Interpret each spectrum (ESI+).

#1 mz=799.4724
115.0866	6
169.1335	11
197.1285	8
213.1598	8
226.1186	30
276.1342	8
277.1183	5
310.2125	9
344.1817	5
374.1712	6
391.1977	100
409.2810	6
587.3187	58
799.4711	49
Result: C40H63N8O9+; most likely C40H62N8O9 as [M+H]+. No structure assigned. Observed at 8.0 min.
Peak assignments: 115.0866: C5H11N2O+ | 169.1335: C9H17N2O+ | 197.1285: C10H17N2O2+ | 213.1598: C11H21N2O2+ | 226.1186: C10H16N3O3+ | 276.1342: C14H18N3O3+ | 277.1183: C14H17N2O4+ | 310.2125: C16H28N3O3+ | 587.3187: C29H43N6O7+ | 799.4711: C40H63N8O9+ precursor

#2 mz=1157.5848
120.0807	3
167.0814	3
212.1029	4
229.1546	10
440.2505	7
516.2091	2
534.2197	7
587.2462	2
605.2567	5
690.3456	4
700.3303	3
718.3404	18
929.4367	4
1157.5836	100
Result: Ion formula probably C53H81N12O17+. Observed at 7.8 min.
Peak assignments: 120.0807: C8H10N+ | 167.0814: C8H11N2O2+ | 212.1029: C9H14N3O3+ | 229.1546: C11H21N2O3+ | 1157.5836: C53H81N12O17+ precursor

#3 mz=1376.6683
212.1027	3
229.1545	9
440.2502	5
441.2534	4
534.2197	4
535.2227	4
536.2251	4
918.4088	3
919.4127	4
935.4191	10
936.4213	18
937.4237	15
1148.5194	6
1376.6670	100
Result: No formula scored well. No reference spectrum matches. Observed at 8.1 min.

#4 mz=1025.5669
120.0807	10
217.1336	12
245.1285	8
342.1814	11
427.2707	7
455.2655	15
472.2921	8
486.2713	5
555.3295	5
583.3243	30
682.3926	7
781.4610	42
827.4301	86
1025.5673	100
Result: Ion formula probably C50H77N10O13+. Observed at 7.8 min.
Peak assignments: 120.0807: C8H10N+ | 217.1336: C13H17N2O+ | 245.1285: C14H17N2O2+ | 342.1814: C19H24N3O3+ | 427.2707: C24H35N4O3+ | 1025.5673: C50H77N10O13+ precursor

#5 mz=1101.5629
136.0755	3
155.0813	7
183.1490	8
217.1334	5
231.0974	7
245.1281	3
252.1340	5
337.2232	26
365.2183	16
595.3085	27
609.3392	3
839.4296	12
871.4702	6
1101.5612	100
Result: C55H77N10O14+; most likely C55H76N10O14 as [M+H]+. No structure assigned. Observed at 8.2 min.
Peak assignments: 136.0755: C8H10NO+ | 155.0813: C7H11N2O2+ | 183.1490: C10H19N2O+ | 217.1334: C13H17N2O+ | 231.0974: C9H15N2O5+ | 245.1281: C14H17N2O2+ | 252.1340: C12H18N3O3+ | 337.2232: C17H29N4O3+ | 1101.5612: C55H77N10O14+ precursor

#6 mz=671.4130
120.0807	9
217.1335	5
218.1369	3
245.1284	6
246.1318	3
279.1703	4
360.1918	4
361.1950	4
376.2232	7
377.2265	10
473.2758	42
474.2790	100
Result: [M+H]+ of C35H54N6O7; a weak lead is CC(C)CC(NC(=O)C(Cc1ccccc1)NC(=O)C1CCCN1C(=O)C1CCCN1C(=O)C(NC(=O)C(N)C(C)C)C(C)C)C(=O)O or something close to it. Observed at 8.3 min.
Possible structures for C35H54N6O7 [M+H]+ (probability): 0.56 CC(C)CC(NC(=O)C(Cc1ccccc1)NC(=O)C1CCCN1C(=O)C1CCCN1C(=O)C(NC(=O)C(N)C(C)C)C(C)C)C(=O)O | 0.05 CCC(C)C(NC(=O)C(Cc1ccccc1)NC(=O)C1CCCN1C(=O)C1CCCN1C(=O)C(NC(=O)C(N)C(C)C)C(C)C)C(=O)O (in silico) | 0.39 not listed
Peak assignments: 120.0807: C8H10N+ | 217.1335: C13H17N2O+ | 245.1284: C14H17N2O2+ | 376.2232: C20H30N3O4+ | 473.2758: C25H37N4O5+ | 474.2790: C20H38N6O7+•

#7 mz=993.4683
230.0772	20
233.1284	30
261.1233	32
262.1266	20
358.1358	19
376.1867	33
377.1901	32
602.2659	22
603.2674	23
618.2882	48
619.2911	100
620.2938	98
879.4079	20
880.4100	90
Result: C47H65N10O14+; most likely C47H64N10O14 as [M+H]+. No structure assigned. This scan alone may not settle the call. Observed at 8.4 min.
Peak assignments: 230.0772: C8H12N3O5+ | 233.1284: C13H17N2O2+ | 261.1233: C14H17N2O3+ | 377.1901: C28H25O+ | 618.2882: C28H40N7O9+

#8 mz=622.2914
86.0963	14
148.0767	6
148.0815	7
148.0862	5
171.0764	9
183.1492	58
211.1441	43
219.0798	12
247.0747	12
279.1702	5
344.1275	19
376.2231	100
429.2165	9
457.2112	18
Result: Fragments with one fitting formula: 171.0764 C7H11N2O3+, 86.0963 C5H12N+. No formula scored well. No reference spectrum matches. Observed at 8.2 min.

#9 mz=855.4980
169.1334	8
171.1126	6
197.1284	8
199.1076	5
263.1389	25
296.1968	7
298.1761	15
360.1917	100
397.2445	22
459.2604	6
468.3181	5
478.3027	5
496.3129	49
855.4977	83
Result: [M+H]+ of C43H66N8O10; a weak lead is CC(C)C(NC(=O)C(NC(=O)C1CCCN1C(=O)C(N)C(C)O)C(C)C)C(=O)NC(C(=O)N1CCCC1C(=O)N1CCCC1C(=O)NC(Cc1ccccc1)C(=O)O)C(C)C or something close to it. Observed at 8.2 min.
Possible structures for C43H66N8O10 [M+H]+ (probability): 0.63 CC(C)C(NC(=O)C(NC(=O)C1CCCN1C(=O)C(N)C(C)O)C(C)C)C(=O)NC(C(=O)N1CCCC1C(=O)N1CCCC1C(=O)NC(Cc1ccccc1)C(=O)O)C(C)C | 0.37 not listed
Peak assignments: 169.1334: C9H17N2O+ | 171.1126: C8H15N2O2+ | 197.1284: C10H17N2O2+ | 199.1076: C9H15N2O3+ | 263.1389: C14H19N2O3+ | 296.1968: C15H26N3O3+ | 298.1761: C14H24N3O4+ | 360.1917: C19H26N3O4+ | 468.3181: C23H42N5O5+ | 478.3027: C24H40N5O5+ | 496.3129: C24H42N5O6+ | 855.4977: C43H67N8O10+ precursor

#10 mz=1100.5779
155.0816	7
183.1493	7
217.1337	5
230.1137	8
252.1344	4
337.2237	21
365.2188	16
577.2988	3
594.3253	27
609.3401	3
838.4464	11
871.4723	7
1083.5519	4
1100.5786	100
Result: Ion formula C55H78N11O13+; adduct and structure open. Likely class: Carboxylic acids and derivatives. Observed at 7.8 min.
Peak assignments: 155.0816: C7H11N2O2+ | 183.1493: C10H19N2O+ | 217.1337: C13H17N2O+ | 252.1344: C12H18N3O3+ | 337.2237: C17H29N4O3+ | 1083.5519: C55H75N10O13+ | 1100.5786: C55H78N11O13+ precursor

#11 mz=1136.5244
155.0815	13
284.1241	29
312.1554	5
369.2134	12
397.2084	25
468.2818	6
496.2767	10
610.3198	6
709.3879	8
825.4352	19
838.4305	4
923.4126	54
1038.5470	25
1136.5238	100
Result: Precursor loses H3PO4 to 1038.5470. Fragments with one fitting formula: 155.0815 C7H11N2O2+. No formula scored well. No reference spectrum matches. Observed at 7.9 min.

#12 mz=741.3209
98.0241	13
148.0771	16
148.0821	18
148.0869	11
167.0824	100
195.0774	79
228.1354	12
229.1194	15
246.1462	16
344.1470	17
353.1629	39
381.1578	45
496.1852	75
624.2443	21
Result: No formula scored well. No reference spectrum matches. Observed at 8.2 min.

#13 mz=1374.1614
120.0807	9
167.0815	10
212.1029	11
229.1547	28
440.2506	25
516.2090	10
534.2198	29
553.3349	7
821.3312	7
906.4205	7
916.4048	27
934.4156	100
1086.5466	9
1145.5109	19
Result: Fragments with one fitting formula: 167.0815 C8H11N2O2+, 120.0807 C8H10N+. No formula scored well. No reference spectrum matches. Observed at 8.0 min.

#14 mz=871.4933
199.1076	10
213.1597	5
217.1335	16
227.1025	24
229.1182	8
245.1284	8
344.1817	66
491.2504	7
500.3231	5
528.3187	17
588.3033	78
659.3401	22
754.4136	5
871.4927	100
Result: C43H67N8O11+; most likely C43H66N8O11 as [M+H]+. No structure assigned. Observed at 8.2 min.
Peak assignments: 199.1076: C9H15N2O3+ | 213.1597: C11H21N2O2+ | 217.1335: C13H17N2O+ | 227.1025: C10H15N2O4+ | 229.1182: C10H17N2O4+ | 245.1284: C14H17N2O2+ | 500.3231: C27H42N5O4+ | 588.3033: C29H42N5O8+ | 871.4927: C43H67N8O11+ precursor

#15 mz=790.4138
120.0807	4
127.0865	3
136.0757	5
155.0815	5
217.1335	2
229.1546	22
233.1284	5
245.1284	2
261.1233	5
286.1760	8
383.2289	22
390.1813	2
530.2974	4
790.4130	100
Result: Likely CCC(C)C(NC(=O)C1CCCN1C(=O)CNC(=O)C1CCCN1C(=O)C(Cc1ccccc1)NC(=O)C1CCCN1C(=O)C(N)Cc1ccc(O)cc1)C(=O)O or a close isomer (C41H55N7O9, [M+H]+). Observed at 7.9 min.
Possible structures for C41H55N7O9 [M+H]+ (probability): 0.72 CCC(C)C(NC(=O)C1CCCN1C(=O)CNC(=O)C1CCCN1C(=O)C(Cc1ccccc1)NC(=O)C1CCCN1C(=O)C(N)Cc1ccc(O)cc1)C(=O)O | 0.28 not listed
Peak assignments: 120.0807: C8H10N+ | 127.0865: C6H11N2O+ | 136.0757: C8H10NO+ | 155.0815: C7H11N2O2+ | 217.1335: C13H17N2O+ | 229.1546: C11H21N2O3+ | 233.1284: C13H17N2O2+ | 245.1284: C14H17N2O2+ | 261.1233: C14H17N2O3+ | 286.1760: C13H24N3O4+ | 383.2289: C18H31N4O5+ | 390.1813: C23H24N3O3+ | 530.2974: C27H40N5O6+ | 790.4130: C41H56N7O9+ precursor

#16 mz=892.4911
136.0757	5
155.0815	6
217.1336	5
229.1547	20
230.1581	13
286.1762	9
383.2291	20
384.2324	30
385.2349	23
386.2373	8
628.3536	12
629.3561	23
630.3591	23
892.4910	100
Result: Fragments with one fitting formula: 155.0815 C7H11N2O2+, 136.0757 C8H10NO+. Commonly read as 136.0757 (tyrosine immonium), though other structures fit. No formula scored well. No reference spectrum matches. Observed at 8.4 min.

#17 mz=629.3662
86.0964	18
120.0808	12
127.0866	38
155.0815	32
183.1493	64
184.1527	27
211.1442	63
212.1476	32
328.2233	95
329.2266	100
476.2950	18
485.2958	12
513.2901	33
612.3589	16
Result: [M+H]+ of C32H48N6O7; a weak lead is CCC(C)C(NC(=O)C1CCCN1C(=O)C(Cc1ccccc1)NC(=O)C1CCCN1C(=O)CN)C(=O)NC(C(=O)O)C(C)C or something close to it. Observed at 7.9 min.
Possible structures for C32H48N6O7 [M+H]+ (probability): 0.35 CCC(C)C(NC(=O)C1CCCN1C(=O)C(Cc1ccccc1)NC(=O)C1CCCN1C(=O)CN)C(=O)NC(C(=O)O)C(C)C | 0.05 CC(C)CC(NC(=O)C1CCCN1C(=O)C(Cc1ccccc1)NC(=O)C1CCCN1C(=O)CN)C(=O)NC(C(=O)O)C(C)C (in silico) | 0.60 not listed
Peak assignments: 86.0964: C5H12N+ | 120.0808: C8H10N+ | 127.0866: C6H11N2O+ | 155.0815: C7H11N2O2+ | 183.1493: C10H19N2O+ | 211.1442: C11H19N2O2+ | 328.2233: C16H30N3O4+ | 329.2266: C25H29+ | 476.2950: C20H40N6O7+• | 485.2958: C23H41N4O7+

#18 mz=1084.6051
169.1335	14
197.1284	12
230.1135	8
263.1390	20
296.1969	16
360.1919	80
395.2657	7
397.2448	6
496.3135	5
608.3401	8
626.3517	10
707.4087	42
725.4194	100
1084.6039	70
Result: [M+H]+ of C52H81N11O14; a weak lead is CC(C)C(NC(=O)C(NC(=O)C1CCCN1C(=O)C(NC(=O)C(CCC(N)=O)NC(=O)C(N)C(C)O)C(C)O)C(C)C)C(=O)NC(C(=O)N1CCCC1C(=O)N1CCCC1C(=O)NC(Cc1ccccc1)C(=O)O)C(C)C or something close to it. Likely class: Carboxylic acids and derivatives. Observed at 8.2 min.
Possible structures for C52H81N11O14 [M+H]+ (probability): 0.15 CC(C)C(NC(=O)C(NC(=O)C1CCCN1C(=O)C(NC(=O)C(CCC(N)=O)NC(=O)C(N)C(C)O)C(C)O)C(C)C)C(=O)NC(C(=O)N1CCCC1C(=O)N1CCCC1C(=O)NC(Cc1ccccc1)C(=O)O)C(C)C | 0.85 not listed
Peak assignments: 169.1335: C9H17N2O+ | 197.1284: C10H17N2O2+ | 230.1135: C9H16N3O4+ | 263.1390: C14H19N2O3+ | 296.1969: C15H26N3O3+ | 1084.6039: C52H82N11O14+ precursor

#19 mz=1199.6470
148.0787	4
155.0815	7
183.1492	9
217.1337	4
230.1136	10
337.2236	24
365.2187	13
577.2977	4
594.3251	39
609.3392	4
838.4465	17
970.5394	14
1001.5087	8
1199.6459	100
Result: Fragments with one fitting formula: 155.0815 C7H11N2O2+. No formula scored well. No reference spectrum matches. Observed at 8.1 min.

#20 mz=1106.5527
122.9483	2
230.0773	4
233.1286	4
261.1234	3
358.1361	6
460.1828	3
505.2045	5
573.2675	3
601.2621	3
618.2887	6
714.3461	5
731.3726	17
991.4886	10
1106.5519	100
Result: C53H76N11O15+; most likely C53H75N11O15 as [M+H]+. No structure assigned. Observed at 8.0 min.
Peak assignments: 233.1286: C13H17N2O2+ | 261.1234: C14H17N2O3+ | 1106.5519: C53H76N11O15+ precursor

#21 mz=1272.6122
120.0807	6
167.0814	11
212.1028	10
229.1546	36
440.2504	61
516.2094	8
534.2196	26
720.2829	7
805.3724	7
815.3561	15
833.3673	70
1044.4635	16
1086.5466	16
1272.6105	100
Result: Fragments with one fitting formula: 167.0814 C8H11N2O2+, 120.0807 C8H10N+. No formula scored well. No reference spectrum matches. Observed at 8.3 min.

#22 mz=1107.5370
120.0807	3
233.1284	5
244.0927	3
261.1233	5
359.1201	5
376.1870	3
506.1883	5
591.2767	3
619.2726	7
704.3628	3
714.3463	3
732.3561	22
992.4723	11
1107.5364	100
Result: Ion formula probably C53H75N10O16+. Observed at 8.3 min.
Peak assignments: 120.0807: C8H10N+ | 233.1284: C13H17N2O2+ | 244.0927: C9H14N3O5+ | 261.1233: C14H17N2O3+ | 1107.5364: C53H75N10O16+ precursor

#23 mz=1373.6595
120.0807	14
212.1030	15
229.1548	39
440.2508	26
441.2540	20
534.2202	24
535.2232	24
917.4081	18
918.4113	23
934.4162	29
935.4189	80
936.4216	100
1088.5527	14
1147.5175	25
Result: Fragments with one fitting formula: 120.0807 C8H10N+. No formula scored well. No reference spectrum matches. Observed at 8.1 min.

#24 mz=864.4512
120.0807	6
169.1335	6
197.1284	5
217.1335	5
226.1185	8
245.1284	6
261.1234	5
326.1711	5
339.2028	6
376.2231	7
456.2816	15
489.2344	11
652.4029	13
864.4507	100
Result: Fragments with one fitting formula: 169.1335 C9H17N2O+, 120.0807 C8H10N+. Commonly read as 120.0807 (phenylalanine immonium), though other structures fit. No formula scored well. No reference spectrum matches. Observed at 8.2 min.

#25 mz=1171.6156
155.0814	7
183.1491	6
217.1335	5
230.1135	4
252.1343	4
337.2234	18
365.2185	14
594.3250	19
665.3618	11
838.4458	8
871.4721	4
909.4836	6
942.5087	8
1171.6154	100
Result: Fragments with one fitting formula: 155.0814 C7H11N2O2+. No formula scored well. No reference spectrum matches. Observed at 7.9 min.

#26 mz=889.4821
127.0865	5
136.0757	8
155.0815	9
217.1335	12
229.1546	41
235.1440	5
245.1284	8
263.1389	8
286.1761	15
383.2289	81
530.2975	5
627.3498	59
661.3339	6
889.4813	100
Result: [M+H]+ of C46H64N8O10; a weak lead is CCC(C)C(NC(=O)C1CCCN1C(=O)CNC(=O)C1CCCN1C(=O)C(Cc1ccccc1)NC(=O)C1CCCN1C(=O)C(Cc1ccc(O)cc1)NC(=O)C(N)C(C)C)C(=O)O or something close to it. Observed at 8.4 min.
Possible structures for C46H64N8O10 [M+H]+ (probability): 0.38 CCC(C)C(NC(=O)C1CCCN1C(=O)CNC(=O)C1CCCN1C(=O)C(Cc1ccccc1)NC(=O)C1CCCN1C(=O)C(Cc1ccc(O)cc1)NC(=O)C(N)C(C)C)C(=O)O | 0.62 not listed
Peak assignments: 127.0865: C6H11N2O+ | 136.0757: C8H10NO+ | 155.0815: C7H11N2O2+ | 217.1335: C13H17N2O+ | 229.1546: C11H21N2O3+ | 235.1440: C13H19N2O2+ | 245.1284: C14H17N2O2+ | 263.1389: C14H19N2O3+ | 286.1761: C13H24N3O4+ | 530.2975: C27H40N5O6+ | 627.3498: C32H47N6O7+ | 661.3339: C35H45N6O7+ | 889.4813: C46H65N8O10+ precursor

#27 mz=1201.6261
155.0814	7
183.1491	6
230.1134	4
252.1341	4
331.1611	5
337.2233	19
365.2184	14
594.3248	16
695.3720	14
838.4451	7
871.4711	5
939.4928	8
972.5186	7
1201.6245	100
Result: C59H85N12O15+; most likely C59H84N12O15 as [M+H]+. No structure assigned. Observed at 7.9 min.
Peak assignments: 155.0814: C7H11N2O2+ | 183.1491: C10H19N2O+ | 230.1134: C9H16N3O4+ | 252.1341: C12H18N3O3+ | 331.1611: C13H23N4O6+ | 337.2233: C17H29N4O3+ | 1201.6245: C59H85N12O15+ precursor

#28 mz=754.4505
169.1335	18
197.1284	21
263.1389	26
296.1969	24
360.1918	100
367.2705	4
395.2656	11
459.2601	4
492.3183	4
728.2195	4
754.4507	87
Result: C39H60N7O8+; most likely C39H59N7O8 as [M+H]+. No structure assigned. Likely class: Polypeptides. Observed at 8.2 min.
Possible structures for C39H59N7O8 [M+H]+ (probability): 0.12 CC(C)C(N)C(=O)N1CCCC1C(=O)NC(C(=O)NC(C(=O)N1CCCC1C(=O)N1CCCC1C(=O)NC(Cc1ccccc1)C(=O)O)C(C)C)C(C)C (in silico) | 0.88 not listed
Peak assignments: 169.1335: C9H17N2O+ | 197.1284: C10H17N2O2+ | 263.1389: C14H19N2O3+ | 296.1969: C15H26N3O3+ | 367.2705: C19H35N4O3+ | 395.2656: C20H35N4O4+ | 492.3183: C25H42N5O5+ | 754.4507: C39H60N7O8+ precursor

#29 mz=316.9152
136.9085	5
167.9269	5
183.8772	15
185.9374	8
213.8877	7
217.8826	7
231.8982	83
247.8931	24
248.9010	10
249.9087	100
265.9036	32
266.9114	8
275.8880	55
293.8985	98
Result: Reads as inorganic or metal-containing ion. Observed at 8.3 min.

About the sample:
Species: Escherichia coli
Mass spectrometer: Orbitrap Fusion Lumos
Preparation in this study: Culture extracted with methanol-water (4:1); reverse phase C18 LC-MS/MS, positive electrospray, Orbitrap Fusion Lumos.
Sample: treatment: untreated; material: bacterial culture; extract: methanol-water (4:1); strain: BL21(DE3); bile acid set: unconjugated (CD); genotype: expressing Bifidobacterium bile salt hydrolase; method: C18 reverse phase, positive ESI, Orbitrap Fusion Lumos
Dataset: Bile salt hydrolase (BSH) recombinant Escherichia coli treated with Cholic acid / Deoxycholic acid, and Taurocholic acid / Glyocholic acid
